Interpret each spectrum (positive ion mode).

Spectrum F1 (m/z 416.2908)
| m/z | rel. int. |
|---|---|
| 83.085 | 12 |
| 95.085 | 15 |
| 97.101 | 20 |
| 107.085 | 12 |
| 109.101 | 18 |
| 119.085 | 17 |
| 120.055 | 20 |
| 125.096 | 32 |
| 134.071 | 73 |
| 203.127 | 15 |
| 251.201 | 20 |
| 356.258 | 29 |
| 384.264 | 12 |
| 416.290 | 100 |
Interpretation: Mass differences fit CH4O to 384.264. Formula candidates: C24H38N3O3+ (score 0.76, explains 95%). If right, neutral C24H37N3O3, [M+H]+. If C24H38N3O3+: peaks explained: 384.264 C23H34N3O2+, 356.258 C23H34NO2+, 251.201 C16H27O2+, 134.071 C7H8N3+, 125.096 C8H13O+, 120.055 C6H6N3+, 119.085 C9H11+, 109.101 C8H13+, 107.085 C8H11+, 97.101 C7H13+, 95.085 C7H11+, 83.085 C6H11+. RT 10.6 min.

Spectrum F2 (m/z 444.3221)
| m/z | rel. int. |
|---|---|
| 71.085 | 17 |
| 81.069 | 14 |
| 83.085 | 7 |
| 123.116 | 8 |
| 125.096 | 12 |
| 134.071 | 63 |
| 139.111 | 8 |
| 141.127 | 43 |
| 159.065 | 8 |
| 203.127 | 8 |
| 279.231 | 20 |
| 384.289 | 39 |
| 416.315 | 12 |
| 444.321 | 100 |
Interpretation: Formula candidates: C26H42N3O3+ (score 0.77, explains 92%). If right, neutral C26H41N3O3, [M+H]+. If C26H42N3O3+: fragment formulas: 384.289 C25H38NO2+, 279.231 C18H31O2+, 141.127 C9H17O+, 139.111 C9H15O+, 134.071 C7H8N3+, 125.096 C8H13O+, 123.116 C9H15+, 83.085 C6H11+, 81.069 C6H9+, 71.085 C5H11+. RT 11.0 min.

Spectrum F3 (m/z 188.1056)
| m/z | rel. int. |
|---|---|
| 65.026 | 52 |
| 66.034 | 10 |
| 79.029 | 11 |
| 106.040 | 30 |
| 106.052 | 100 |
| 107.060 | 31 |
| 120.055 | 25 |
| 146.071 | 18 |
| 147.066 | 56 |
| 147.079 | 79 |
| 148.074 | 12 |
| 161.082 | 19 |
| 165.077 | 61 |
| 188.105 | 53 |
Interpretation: By mass alone: 161.082 C8H9N4+, 147.066 C7H7N4+, 146.071 C8H8N3+, 120.055 C6H6N3+, 66.034 C4H4N+. RT 12.2 min.

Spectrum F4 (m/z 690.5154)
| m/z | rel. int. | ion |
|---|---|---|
| 81.069 | 3 |  |
| 95.085 | 3 |  |
| 97.101 | 3 |  |
| 109.101 | 2 |  |
| 216.195 | 9 | C12H26NO2+ |
| 254.283 | 3 |  |
| 266.283 | 19 | C18H36N+ |
| 284.294 | 22 | C18H38NO+ |
| 464.445 | 8 | C30H58NO2+ |
| 482.456 | 100 | C30H60NO3+ |
| 500.466 | 47 | C30H62NO4+ |
Interpretation: Probably HexCer 31:1;O4, C37H71NO10, as [M+H]+. (p = 0.80). RT 12.7 min.

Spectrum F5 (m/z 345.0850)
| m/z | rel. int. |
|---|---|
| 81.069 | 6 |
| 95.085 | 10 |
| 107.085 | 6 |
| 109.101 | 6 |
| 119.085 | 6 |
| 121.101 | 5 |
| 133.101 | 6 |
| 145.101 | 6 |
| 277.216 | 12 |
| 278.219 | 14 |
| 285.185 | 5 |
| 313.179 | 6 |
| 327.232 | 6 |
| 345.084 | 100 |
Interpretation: By mass alone: 133.101 C10H13+, 121.101 C9H13+, 119.085 C9H11+, 109.101 C8H13+, 107.085 C8H11+, 95.085 C7H11+, 81.069 C6H9+. RT 10.6 min.

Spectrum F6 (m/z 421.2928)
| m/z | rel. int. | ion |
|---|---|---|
| 69.070 | 5 | C5H9+ |
| 81.070 | 6 | C6H9+ |
| 83.085 | 4 | C6H11+ |
| 95.085 | 6 | C7H11+ |
| 109.101 | 8 | C8H13+ |
| 119.085 | 5 | C9H11+ |
| 133.101 | 7 | C10H13+ |
| 147.116 | 6 | C11H15+ |
| 159.117 | 5 | C12H15+ |
| 171.116 | 4 | C13H15+ |
| 205.159 | 4 |  |
| 279.136 | 4 |  |
| 315.319 | 4 |  |
| 421.292 | 100 | C23H42NaO5+ precursor |
Interpretation: Best ion formula, uncertain: C23H42NaO5+. This scan alone may not settle the call. (p = 0.73). RT 11.4 min.

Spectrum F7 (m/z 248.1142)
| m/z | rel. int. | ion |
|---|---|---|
| 68.049 | 3 |  |
| 95.060 | 10 | C5H7N2+ |
| 120.055 | 7 | C6H6N3+ |
| 121.063 | 3 |  |
| 124.087 | 3 |  |
| 125.090 | 4 |  |
| 137.082 | 62 | C6H9N4+ |
| 161.082 | 100 | C8H9N4+ loss of C3H5NO2 |
| 165.077 | 14 | C7H9N4O+ loss of C4H5NO |
| 179.092 | 62 | C8H11N4O+ loss of C3H3NO |
| 202.108 | 9 | C10H12N5+ loss of CH2O2 |
| 207.087 | 8 | C9H11N4O2+ loss of C2H3N |
| 220.119 | 14 | C10H14N5O+ loss of CO |
| 225.043 | 3 |  |
Interpretation: Best ion formula, uncertain: C11H14N5O2+. (p = 0.61). RT 12.6 min.

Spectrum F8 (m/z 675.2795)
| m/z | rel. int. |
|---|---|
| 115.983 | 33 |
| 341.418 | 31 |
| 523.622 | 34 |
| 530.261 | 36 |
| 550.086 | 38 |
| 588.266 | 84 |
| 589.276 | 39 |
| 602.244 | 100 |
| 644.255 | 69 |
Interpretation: The ion is C37H40N4NaO7+. This scan alone may not settle the call. RT 12.5 min.

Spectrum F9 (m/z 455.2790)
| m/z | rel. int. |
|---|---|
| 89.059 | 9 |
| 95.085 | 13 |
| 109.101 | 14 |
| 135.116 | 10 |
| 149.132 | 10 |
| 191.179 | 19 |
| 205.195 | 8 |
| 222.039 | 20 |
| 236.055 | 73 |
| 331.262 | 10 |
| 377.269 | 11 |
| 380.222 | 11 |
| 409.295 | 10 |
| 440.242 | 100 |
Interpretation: By mass alone: 149.132 C11H17+, 135.116 C10H15+, 109.101 C8H13+, 95.085 C7H11+, 89.059 C4H9O2+. RT 10.7 min.

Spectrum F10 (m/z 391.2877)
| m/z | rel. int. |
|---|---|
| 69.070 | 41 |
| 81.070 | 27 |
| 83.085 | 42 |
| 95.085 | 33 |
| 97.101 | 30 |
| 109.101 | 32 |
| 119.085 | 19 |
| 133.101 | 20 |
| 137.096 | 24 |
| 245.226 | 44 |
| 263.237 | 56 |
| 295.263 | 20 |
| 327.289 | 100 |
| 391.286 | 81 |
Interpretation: Best ion formula, uncertain: C20H40NO6+. What was isolated is the M+1 isotope of that ion. (p = 0.75). RT 10.6 min.

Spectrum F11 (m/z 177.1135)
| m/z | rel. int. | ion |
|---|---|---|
| 54.034 | 41 | C3H4N+ |
| 68.049 | 31 | C4H6N+ |
| 82.052 | 27 |  |
| 94.052 | 57 | C5H6N2+• |
| 95.056 | 52 |  |
| 95.060 | 61 | C5H7N2+ loss of C4H6N2 |
| 134.071 | 45 | C7H8N3+ loss of C2H5N |
| 135.067 | 21 |  |
| 135.074 | 100 |  |
| 135.079 | 32 | C7H9N3+• |
| 136.075 | 27 |  |
| 136.082 | 95 |  |
| 136.087 | 54 | C7H10N3+ loss of C2H3N |
| 177.113 | 63 | C9H13N4+ precursor |
Interpretation: Best ion formula, uncertain: C9H13N4+. (p = 0.82). RT 11.2 min.

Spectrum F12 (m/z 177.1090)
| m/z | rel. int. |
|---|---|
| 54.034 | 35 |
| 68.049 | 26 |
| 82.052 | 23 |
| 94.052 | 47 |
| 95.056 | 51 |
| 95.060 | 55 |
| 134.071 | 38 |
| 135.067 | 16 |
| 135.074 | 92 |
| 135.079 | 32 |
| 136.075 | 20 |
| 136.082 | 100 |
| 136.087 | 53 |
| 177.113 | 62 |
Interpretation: By mass alone: 95.060 C5H7N2+, 68.049 C4H6N+, 54.034 C3H4N+. RT 12.7 min.

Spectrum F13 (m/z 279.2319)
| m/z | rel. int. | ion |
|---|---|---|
| 67.054 | 48 | C5H7+ |
| 81.033 | 28 | C5H5O+ |
| 81.069 | 62 | C6H9+ |
| 93.069 | 16 | C7H9+ |
| 95.085 | 51 | C7H11+ |
| 107.085 | 16 | C8H11+ |
| 109.101 | 30 | C8H13+ |
| 121.101 | 14 | C9H13+ |
| 123.116 | 26 | C9H15+ |
| 149.023 | 12 |  |
| 157.101 | 13 |  |
| 236.119 | 13 |  |
| 251.143 | 100 |  |
| 279.231 | 35 | C18H31O2+ precursor |
Interpretation: The ion is C18H31O2+. (p = 1.00). RT 10.5 min.

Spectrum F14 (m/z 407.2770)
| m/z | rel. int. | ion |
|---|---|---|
| 69.070 | 6 | C5H9+ |
| 81.069 | 7 | C6H9+ |
| 93.070 | 6 | C7H9+ |
| 97.101 | 5 | C7H13+ |
| 109.101 | 7 | C8H13+ |
| 119.085 | 4 | C9H11+ |
| 121.101 | 5 | C9H13+ |
| 123.117 | 5 | C9H15+ |
| 135.117 | 5 | C10H15+ |
| 227.143 | 5 |  |
| 241.124 | 4 |  |
| 357.280 | 4 |  |
| 375.290 | 4 |  |
| 407.277 | 100 | C22H40NaO5+ precursor |
Interpretation: Ion C22H40NaO5+, likely [M+Na]+ of C22H40O5; structure open. This ion alone may not settle the call. (p = 0.86). RT 11.3 min.

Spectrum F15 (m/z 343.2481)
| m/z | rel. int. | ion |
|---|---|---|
| 67.054 | 48 | C5H7+ |
| 81.070 | 90 | C6H9+ |
| 93.070 | 47 | C7H9+ |
| 95.085 | 100 | C7H11+ |
| 107.085 | 49 | C8H11+ |
| 109.101 | 76 | C8H13+ |
| 121.101 | 69 | C9H13+ |
| 133.101 | 56 | C10H13+ |
| 135.117 | 49 | C10H15+ |
| 145.101 | 57 | C11H13+ |
| 279.195 | 48 | C17H27O3+ loss of C2H8O2 |
| 283.169 | 62 |  |
| 297.206 | 73 | C17H29O4+ loss of C2H6O |
| 311.163 | 65 |  |
Interpretation: Ion C19H35O5+, likely [M+H]+ of C19H34O5; structure open. (p = 0.86). RT 10.6 min.

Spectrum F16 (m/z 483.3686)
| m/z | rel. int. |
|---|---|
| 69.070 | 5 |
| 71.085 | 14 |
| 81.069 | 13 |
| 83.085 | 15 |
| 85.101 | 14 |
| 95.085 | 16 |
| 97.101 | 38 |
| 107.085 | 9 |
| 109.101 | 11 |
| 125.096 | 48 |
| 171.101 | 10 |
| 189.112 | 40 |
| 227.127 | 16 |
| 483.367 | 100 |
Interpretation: Formula candidates: C28H51O6+ (score 0.89, explains 100%). If right, neutral C28H50O6, [M+H]+. If C28H51O6+: fragments: 227.127 C12H19O4+, 189.112 C9H17O4+, 171.101 C9H15O3+, 125.096 C8H13O+, 109.101 C8H13+, 107.085 C8H11+, 97.101 C7H13+, 95.085 C7H11+, 85.101 C6H13+, 83.085 C6H11+, 81.069 C6H9+, 71.085 C5H11+, 69.070 C5H9+. RT 10.8 min.

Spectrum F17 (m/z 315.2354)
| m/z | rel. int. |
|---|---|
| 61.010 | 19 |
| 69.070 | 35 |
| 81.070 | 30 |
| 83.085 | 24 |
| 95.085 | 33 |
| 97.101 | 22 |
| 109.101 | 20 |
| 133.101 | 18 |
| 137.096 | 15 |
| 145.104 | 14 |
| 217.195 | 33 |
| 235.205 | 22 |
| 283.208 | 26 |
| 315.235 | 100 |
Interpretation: Mass differences fit CH4O to 283.208. Formula candidates: C18H35O2S+ (score 0.88, explains 100%). If C18H35O2S+: main product ions: 283.208 C17H31OS+, 235.205 C16H27O+, 217.195 C16H25+, 145.104 C8H17S+, 137.096 C9H13O+, 133.101 C10H13+, 109.101 C8H13+, 97.101 C7H13+, 95.085 C7H11+, 83.085 C6H11+, 81.070 C6H9+, 69.070 C5H9+, 61.010 C2H5S+. RT 11.6 min.

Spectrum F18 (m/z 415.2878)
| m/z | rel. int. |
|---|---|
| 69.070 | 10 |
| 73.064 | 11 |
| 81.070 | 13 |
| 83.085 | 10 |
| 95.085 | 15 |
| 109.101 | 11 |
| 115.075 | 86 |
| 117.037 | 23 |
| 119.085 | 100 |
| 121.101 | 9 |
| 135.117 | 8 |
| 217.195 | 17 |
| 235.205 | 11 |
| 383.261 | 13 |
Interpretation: Mass differences fit CH4O to 383.261. By mass alone: 135.117 C10H15+, 121.101 C9H13+, 119.085 C9H11+, 115.075 C6H11O2+, 109.101 C8H13+, 95.085 C7H11+, 83.085 C6H11+, 81.070 C6H9+, 73.064 C4H9O+, 69.070 C5H9+. Formula candidates: C23H43O4S+ (score 0.46, explains 97%). RT 11.6 min.

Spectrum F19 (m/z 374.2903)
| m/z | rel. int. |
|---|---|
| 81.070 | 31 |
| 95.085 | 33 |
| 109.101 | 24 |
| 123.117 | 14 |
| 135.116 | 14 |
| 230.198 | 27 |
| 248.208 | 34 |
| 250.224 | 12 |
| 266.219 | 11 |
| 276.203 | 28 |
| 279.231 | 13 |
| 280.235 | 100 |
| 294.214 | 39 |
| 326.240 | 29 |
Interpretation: Ion C20H40NO5+, likely [M+NH4]+ of C20H36O5; structure open. Much of the strong signal is not assigned to this ion. RT 10.5 min.

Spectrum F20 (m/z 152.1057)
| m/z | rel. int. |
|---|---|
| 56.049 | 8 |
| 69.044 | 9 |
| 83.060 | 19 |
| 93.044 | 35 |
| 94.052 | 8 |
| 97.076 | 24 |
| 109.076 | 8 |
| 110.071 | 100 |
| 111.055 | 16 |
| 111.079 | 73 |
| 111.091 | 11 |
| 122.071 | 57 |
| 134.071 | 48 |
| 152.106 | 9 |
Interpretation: By mass alone: 122.071 C6H8N3+, 111.091 C6H11N2+, 110.071 C5H8N3+, 109.076 C6H9N2+, 97.076 C5H9N2+, 93.044 C5H5N2+, 83.060 C4H7N2+, 56.049 C3H6N+. RT 12.2 min.

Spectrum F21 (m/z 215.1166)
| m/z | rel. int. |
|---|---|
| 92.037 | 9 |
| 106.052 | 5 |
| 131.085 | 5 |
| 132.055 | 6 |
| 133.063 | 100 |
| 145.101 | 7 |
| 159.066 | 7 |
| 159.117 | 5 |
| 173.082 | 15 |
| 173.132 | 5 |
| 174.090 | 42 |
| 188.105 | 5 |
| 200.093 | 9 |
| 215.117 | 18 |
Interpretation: By mass alone: 173.082 C9H9N4+, 159.117 C12H15+, 159.066 C8H7N4+, 145.101 C11H13+. RT 11.1 min.

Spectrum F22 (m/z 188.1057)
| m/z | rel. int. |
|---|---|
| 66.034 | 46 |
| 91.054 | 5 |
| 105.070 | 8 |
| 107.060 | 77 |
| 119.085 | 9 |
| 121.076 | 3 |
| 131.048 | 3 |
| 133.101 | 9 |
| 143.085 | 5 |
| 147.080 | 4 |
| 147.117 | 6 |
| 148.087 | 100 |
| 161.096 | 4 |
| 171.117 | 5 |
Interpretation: By mass alone: 148.087 C8H10N3+, 133.101 C10H13+, 119.085 C9H11+, 105.070 C8H9+, 91.054 C7H7+, 66.034 C4H4N+. RT 10.9 min.

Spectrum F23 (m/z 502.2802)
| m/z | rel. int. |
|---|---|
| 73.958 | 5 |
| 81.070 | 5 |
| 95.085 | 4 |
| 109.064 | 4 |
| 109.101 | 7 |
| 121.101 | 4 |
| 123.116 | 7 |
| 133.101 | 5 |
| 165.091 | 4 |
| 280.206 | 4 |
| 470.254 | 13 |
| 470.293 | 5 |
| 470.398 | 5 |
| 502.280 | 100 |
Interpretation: Best ion formula, uncertain: C28H40NO7+. This scan alone may not settle the call. RT 10.8 min.

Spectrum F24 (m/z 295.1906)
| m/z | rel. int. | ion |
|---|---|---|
| 57.070 | 53 | C4H9+ |
| 67.054 | 16 | C5H7+ |
| 81.070 | 25 | C6H9+ |
| 83.085 | 17 | C6H11+ |
| 93.070 | 15 | C7H9+ |
| 95.085 | 26 | C7H11+ |
| 109.101 | 14 | C8H13+ |
| 123.080 | 14 | C8H11O+ |
| 133.101 | 15 | C10H13+ |
| 147.117 | 17 | C11H15+ |
| 179.143 | 42 | C12H19O+ |
| 235.205 | 41 |  |
| 263.200 | 100 |  |
| 277.216 | 36 |  |
Interpretation: Ion C17H27O4+, likely [M+H]+ of C17H26O4; structure open. (p = 0.84). RT 10.5 min.

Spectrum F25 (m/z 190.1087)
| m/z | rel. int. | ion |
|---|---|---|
| 67.029 | 47 | C3H3N2+ |
| 68.049 | 59 | C4H6N+ |
| 82.052 | 39 |  |
| 108.055 | 55 | C5H6N3+ loss of C4H6N2 |
| 109.076 | 45 | C6H9N2+ loss of C3H3N3 |
| 110.071 | 66 | C5H8N3+ loss of C4H4N2 |
| 122.071 | 35 | C6H8N3+ loss of C3H4N2 |
| 123.079 | 48 | C6H9N3+• |
| 125.082 | 52 | C5H9N4+ loss of C4H3N |
| 134.071 | 46 | C7H8N3+ loss of C2H4N2 |
| 149.082 | 100 | C7H9N4+ loss of C2H3N |
| 150.102 | 32 | C8H12N3+ loss of CN2 |
| 151.097 | 72 | C7H11N4+ loss of C2HN |
| 175.097 | 71 |  |
Interpretation: The ion is C9H12N5+. This scan alone may not settle the call. (p = 0.97). RT 12.1 min.

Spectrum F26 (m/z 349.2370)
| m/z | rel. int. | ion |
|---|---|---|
| 71.085 | 12 | C5H11+ |
| 81.070 | 8 | C6H9+ |
| 85.101 | 9 | C6H13+ |
| 89.059 | 43 |  |
| 95.085 | 9 | C7H11+ |
| 109.101 | 7 | C8H13+ |
| 133.086 | 19 |  |
| 195.122 | 17 |  |
| 275.200 | 20 | C18H27O2+ loss of C3H6O2 |
| 289.216 | 10 | C19H29O2+ loss of C2H4O2 |
| 317.211 | 54 | C20H29O3+ loss of CH4O |
| 321.242 | 14 | C20H33O3+ loss of CO |
| 331.226 | 8 | C21H31O3+ loss of H2O |
| 349.236 | 100 | C21H33O4+ precursor |
Interpretation: Ion C21H33O4+, likely [M+H]+ of C21H32O4; structure open. (p = 0.83). RT 10.5 min.

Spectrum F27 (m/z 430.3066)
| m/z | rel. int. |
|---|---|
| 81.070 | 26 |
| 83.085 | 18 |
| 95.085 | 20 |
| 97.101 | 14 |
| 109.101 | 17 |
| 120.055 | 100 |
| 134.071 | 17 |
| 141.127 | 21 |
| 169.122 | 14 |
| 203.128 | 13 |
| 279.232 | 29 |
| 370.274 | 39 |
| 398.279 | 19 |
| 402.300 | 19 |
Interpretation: Mass differences fit CH4O to 398.279. Formula candidates: C25H40N3O3+ (score 0.70, explains 88%). If right, neutral C25H39N3O3, [M+H]+. If C25H40N3O3+: assigned ions: 398.279 C24H36N3O2+, 370.274 C24H36NO2+, 279.232 C18H31O2+, 169.122 C10H17O2+, 141.127 C9H17O+, 134.071 C7H8N3+, 120.055 C6H6N3+, 109.101 C8H13+, 97.101 C7H13+, 95.085 C7H11+, 83.085 C6H11+, 81.070 C6H9+. RT 10.9 min.

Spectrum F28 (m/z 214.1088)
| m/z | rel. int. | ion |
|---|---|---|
| 66.033 | 14 | C4H4N+ |
| 81.044 | 15 | C4H5N2+ |
| 93.044 | 24 | C5H5N2+ |
| 97.076 | 14 | C5H9N2+ |
| 107.060 | 27 | C6H7N2+ |
| 122.071 | 20 | C6H8N3+ loss of C5H4N2 |
| 133.063 | 16 | C7H7N3+• |
| 134.066 | 16 |  |
| 134.071 | 100 | C7H8N3+ loss of C4H4N2 |
| 148.087 | 16 | C8H10N3+ loss of C3H2N2 |
| 158.071 | 18 | C9H8N3+ loss of C2H4N2 |
| 174.090 | 18 | C9H10N4+• |
| 175.098 | 74 | C9H11N4+ loss of C2HN |
| 176.105 | 32 |  |
Interpretation: The ion is C11H12N5+. This scan alone may not settle the call. (p = 0.94). RT 12.5 min.

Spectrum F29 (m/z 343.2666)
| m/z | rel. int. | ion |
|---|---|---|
| 61.010 | 12 | C2H5S+ |
| 69.070 | 34 | C5H9+ |
| 81.069 | 27 | C6H9+ |
| 83.085 | 27 | C6H11+ |
| 95.085 | 26 | C7H11+ |
| 97.101 | 21 | C7H13+ |
| 109.101 | 19 | C8H13+ |
| 133.101 | 12 | C10H13+ |
| 137.096 | 14 | C9H13O+ |
| 173.135 | 11 | C10H21S+ |
| 245.226 | 22 | C18H29+ loss of C2H10O2S |
| 263.236 | 20 | C18H31O+ loss of C2H8OS |
| 311.240 | 20 | C19H35OS+ loss of CH4O |
| 343.266 | 100 | C20H39O2S+ precursor |
Interpretation: Best ion formula, uncertain: C20H39O2S+. (p = 0.56). RT 12.4 min.

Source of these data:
Acquired on: Orbitrap Fusion Lumos
Material: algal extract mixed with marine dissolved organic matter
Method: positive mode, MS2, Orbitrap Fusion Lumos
Study: DOM LCMS-Interlab Study 2021 Lab5, version 2
MassIVE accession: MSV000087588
